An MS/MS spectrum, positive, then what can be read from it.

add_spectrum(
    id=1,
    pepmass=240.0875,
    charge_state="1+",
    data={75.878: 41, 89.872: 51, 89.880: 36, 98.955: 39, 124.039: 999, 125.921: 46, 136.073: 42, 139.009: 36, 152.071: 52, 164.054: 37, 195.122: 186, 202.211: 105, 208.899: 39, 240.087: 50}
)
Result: Best ion formula, uncertain: C11H14NO5+. Elutes at 70 s.
Assigned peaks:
m/z 124.039 C6H6NO2+
m/z 152.071 C8H10NO2+ loss of C3H4O3
m/z 240.087 C11H14NO5+ precursor

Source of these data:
Organism listed for the study: Actinobacteria
Data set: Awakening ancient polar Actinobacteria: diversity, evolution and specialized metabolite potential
